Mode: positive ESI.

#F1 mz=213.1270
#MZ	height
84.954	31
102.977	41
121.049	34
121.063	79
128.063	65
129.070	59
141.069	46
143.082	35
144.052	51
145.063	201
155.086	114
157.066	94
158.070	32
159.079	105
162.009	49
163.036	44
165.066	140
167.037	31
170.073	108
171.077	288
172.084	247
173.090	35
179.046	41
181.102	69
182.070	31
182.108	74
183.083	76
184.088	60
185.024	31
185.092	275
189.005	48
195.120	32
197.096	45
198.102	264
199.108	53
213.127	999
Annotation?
Tentative composition C15H17O+. A better scan would help confirm this. RT = 360 s

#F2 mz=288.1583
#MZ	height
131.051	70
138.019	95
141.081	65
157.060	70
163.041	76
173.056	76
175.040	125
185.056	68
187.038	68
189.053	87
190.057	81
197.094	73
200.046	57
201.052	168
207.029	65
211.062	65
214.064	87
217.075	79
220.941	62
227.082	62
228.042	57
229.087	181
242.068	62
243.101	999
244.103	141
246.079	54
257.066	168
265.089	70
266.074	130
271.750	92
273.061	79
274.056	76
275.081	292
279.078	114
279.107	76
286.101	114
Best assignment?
Tentative composition C17H22NO3+. RT = 363 s.
Peak formulas, by exact mass: m/z 243.101 C15H15O3+ loss of C2H7N; m/z 229.087 C14H13O3+ loss of C3H9N; m/z 201.052 C12H9O3+ loss of C5H13N; m/z 197.094 C14H13O+ loss of C3H9NO2; m/z 189.053 C11H9O3+ loss of C6H13N; m/z 187.038 C11H7O3+; m/z 175.040 C10H7O3+; m/z 138.019 C6H4NO3+

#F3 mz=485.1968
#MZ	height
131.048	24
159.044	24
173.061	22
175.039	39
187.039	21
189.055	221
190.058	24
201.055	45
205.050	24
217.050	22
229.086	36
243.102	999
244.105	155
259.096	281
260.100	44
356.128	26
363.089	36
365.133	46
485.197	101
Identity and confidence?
Tentative composition C30H29O6+. Class: Coumarins and derivatives. RT = 366 s.
Peak formulas, by exact mass: m/z 485.197 C30H29O6+ (precursor); m/z 365.133 C29H17+; m/z 259.096 C15H15O4+; m/z 243.102 C15H15O3+; m/z 201.055 C12H9O3+; m/z 189.055 C11H9O3+

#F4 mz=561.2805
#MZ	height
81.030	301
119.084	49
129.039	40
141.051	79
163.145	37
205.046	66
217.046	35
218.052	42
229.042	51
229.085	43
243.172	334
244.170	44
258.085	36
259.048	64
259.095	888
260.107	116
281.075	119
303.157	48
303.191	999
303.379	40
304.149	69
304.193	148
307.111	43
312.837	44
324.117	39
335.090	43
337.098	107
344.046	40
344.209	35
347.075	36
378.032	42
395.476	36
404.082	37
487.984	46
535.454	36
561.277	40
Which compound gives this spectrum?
Tentative composition C32H42NaO7+. RT = 370 s.
Peak formulas, by exact mass: m/z 561.277 C32H42NaO7+ (precursor); m/z 281.075 C15H14NaO4+; m/z 229.085 C14H13O3+; m/z 205.046 C9H10NaO4+; m/z 141.051 C5H10NaO3+; m/z 81.030 C3H6NaO+

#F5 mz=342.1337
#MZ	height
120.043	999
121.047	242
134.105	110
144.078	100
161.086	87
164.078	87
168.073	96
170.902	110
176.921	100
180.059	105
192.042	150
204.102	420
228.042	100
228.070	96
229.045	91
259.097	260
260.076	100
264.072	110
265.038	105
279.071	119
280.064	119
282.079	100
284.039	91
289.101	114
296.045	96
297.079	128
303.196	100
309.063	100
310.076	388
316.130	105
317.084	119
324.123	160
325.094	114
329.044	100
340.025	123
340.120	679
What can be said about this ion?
Tentative composition C19H20NO5+. RT = 371 s

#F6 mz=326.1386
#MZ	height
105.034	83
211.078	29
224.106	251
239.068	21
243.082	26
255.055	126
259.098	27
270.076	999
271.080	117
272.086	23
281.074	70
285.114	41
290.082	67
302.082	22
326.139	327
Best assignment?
Tentative composition C19H20NO4+. A better scan would help confirm this. RT = 373 s.
Candidates for C19H19NO4 [M+H]+, with the chance of each: Junosine, CC(C)=CCc1c(O)cc2c(c1O)c(=O)c1cccc(O)c1n2C (0.10); Glycocitrine-I, CC(C)=CCc1c(O)cc(O)c2c(=O)c3cccc(O)c3n(C)c12 (0.06); Buxifoliadine C, COc1cc2[nH]c3c(O)cccc3c(=O)c2c(O)c1CC=C(C)C (0.06); none of these (0.78)
Peak formulas, by exact mass: m/z 326.139 C19H20NO4+ (precursor); m/z 270.076 C15H12NO4+ loss of C4H8; m/z 224.106 C15H14NO+; m/z 105.034 C7H5O+

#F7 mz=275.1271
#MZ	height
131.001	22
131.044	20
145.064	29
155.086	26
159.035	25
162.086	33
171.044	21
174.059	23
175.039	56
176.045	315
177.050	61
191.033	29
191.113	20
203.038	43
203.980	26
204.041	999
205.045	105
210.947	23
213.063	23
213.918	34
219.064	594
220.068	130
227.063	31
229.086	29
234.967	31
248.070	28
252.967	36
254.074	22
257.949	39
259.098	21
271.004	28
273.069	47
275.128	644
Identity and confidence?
Tentatively O-Methylcedrelopsin, COc1cc2ccc(=O)oc2c(CC=C(C)C)c1OC or a related isomer (C16H18O4, [M+H]+). Class: Coumarins and derivatives. RT = 376 s.
Peak formulas, by exact mass: m/z 275.128 C16H19O4+ (precursor); m/z 219.064 C12H11O4+ loss of C4H8; m/z 175.039 C10H7O3+

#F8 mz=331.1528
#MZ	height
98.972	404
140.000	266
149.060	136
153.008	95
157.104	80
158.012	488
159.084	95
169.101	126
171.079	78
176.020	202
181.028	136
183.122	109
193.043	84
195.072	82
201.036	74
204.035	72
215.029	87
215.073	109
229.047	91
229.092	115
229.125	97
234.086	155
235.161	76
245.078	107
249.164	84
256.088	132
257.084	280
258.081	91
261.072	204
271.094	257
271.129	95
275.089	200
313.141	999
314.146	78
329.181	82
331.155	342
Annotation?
Tentative composition C19H23O5+. RT = 376 s.
Candidates for C19H22O5 [M+H]+, with the chance of each: COc1cc2c(c3oc(=O)c4c(c13)CCCC4)C(O)CC(C)(C)O2 (0.14); none of these (0.86)
Peak formulas, by exact mass: m/z 313.141 C19H21O4+ loss of H2O; m/z 275.089 C15H15O5+ loss of C4H8; m/z 271.129 C17H19O3+ loss of C2H4O2; m/z 271.094 C16H15O4+ loss of C3H8O; m/z 261.072 C14H13O5+ loss of C5H10; m/z 245.078 C14H13O4+ loss of C5H10O; m/z 229.047 C13H9O4+; m/z 171.079 C12H11O+; m/z 169.101 C13H13+; m/z 149.060 C9H9O2+

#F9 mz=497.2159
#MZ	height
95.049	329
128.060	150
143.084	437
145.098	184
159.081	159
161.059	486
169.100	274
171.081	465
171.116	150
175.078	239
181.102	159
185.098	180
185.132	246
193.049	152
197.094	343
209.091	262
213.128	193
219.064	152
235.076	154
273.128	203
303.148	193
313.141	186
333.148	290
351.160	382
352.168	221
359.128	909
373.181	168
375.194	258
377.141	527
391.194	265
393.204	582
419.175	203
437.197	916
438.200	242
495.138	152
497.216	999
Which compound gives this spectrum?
Tentative composition C28H33O8+. RT = 376 s.
Peak formulas, by exact mass: m/z 497.216 C28H33O8+ (precursor); m/z 437.197 C26H29O6+ loss of C2H4O2; m/z 393.204 C25H29O4+; m/z 375.194 C25H27O3+; m/z 351.160 C22H23O4+; m/z 333.148 C22H21O3+; m/z 313.141 C19H21O4+; m/z 273.128 C20H17O+; m/z 235.076 C16H11O2+; m/z 219.064 C12H11O4+; m/z 213.128 C15H17O+; m/z 197.094 C14H13O+; m/z 193.049 C10H9O4+; m/z 185.132 C14H17+; m/z 181.102 C14H13+; m/z 171.116 C13H15+; m/z 171.081 C12H11O+; m/z 169.100 C13H13+; m/z 161.059 C10H9O2+; m/z 159.081 C11H11O+; m/z 143.084 C11H11+; m/z 95.049 C6H7O+

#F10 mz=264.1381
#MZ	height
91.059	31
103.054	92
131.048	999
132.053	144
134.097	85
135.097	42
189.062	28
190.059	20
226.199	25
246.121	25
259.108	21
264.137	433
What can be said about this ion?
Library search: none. Tentative formulas, best first: C18H18NO+, score 0.66. If C18H18NO+: main product ions: 134.097 C9H12N+, 131.048 C9H7O+, 103.054 C8H7+. RT = 377 s

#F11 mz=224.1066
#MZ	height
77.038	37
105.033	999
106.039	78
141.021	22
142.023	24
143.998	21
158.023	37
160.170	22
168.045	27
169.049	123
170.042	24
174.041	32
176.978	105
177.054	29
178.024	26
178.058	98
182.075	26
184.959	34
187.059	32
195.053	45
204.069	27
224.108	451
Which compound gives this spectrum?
Tentative composition C15H14NO+. RT = 378 s.
Peak formulas, by exact mass: m/z 224.108 C15H14NO+ (precursor); m/z 105.033 C7H5O+

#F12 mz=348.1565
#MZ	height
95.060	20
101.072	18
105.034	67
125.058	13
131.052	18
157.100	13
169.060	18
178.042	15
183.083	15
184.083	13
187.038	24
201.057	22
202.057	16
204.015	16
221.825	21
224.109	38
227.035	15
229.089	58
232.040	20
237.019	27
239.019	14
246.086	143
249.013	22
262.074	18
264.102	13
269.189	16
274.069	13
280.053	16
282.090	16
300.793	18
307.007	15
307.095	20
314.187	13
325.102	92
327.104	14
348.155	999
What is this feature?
Composition C20H23NNaO3+; not identified further. A better scan would help confirm this. RT = 379 s

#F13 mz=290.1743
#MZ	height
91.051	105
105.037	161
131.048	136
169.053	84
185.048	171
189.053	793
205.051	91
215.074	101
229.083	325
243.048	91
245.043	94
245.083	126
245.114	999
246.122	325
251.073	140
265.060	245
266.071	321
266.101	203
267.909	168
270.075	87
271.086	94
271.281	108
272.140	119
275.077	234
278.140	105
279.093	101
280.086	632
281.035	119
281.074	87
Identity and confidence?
Composition C17H24NO3+; not identified further. A better scan would help confirm this. Some main peaks are unassigned, so the spectrum may be mixed. RT = 380 s

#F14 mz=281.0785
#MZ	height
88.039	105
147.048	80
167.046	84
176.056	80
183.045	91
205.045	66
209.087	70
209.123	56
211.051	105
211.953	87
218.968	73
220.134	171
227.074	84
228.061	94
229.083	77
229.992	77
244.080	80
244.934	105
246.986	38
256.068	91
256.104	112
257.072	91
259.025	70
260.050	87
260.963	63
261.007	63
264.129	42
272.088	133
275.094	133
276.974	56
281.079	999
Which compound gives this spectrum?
Composition C15H14NaO4+; not identified further. Another ion of the same compound would help confirm this. RT = 382 s

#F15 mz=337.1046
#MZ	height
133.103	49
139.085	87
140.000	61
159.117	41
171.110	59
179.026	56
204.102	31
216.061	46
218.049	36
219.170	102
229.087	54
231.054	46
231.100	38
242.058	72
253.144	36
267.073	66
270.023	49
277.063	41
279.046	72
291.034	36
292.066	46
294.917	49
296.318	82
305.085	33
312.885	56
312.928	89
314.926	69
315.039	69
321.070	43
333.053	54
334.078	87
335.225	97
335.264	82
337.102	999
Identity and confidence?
Tentative composition C18H18NaO5+. Another ion of the same compound would help confirm this. RT = 383 s

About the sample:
Organism: Citrus sinensis
Acquired on: maXis 4G
Preparation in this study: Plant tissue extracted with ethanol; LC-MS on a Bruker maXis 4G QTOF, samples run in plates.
Health: Sick
Strain: Hamlin
Hlb disease rating: 3.5
Genotype: rootstock: Swingle
Material: Roots
Title: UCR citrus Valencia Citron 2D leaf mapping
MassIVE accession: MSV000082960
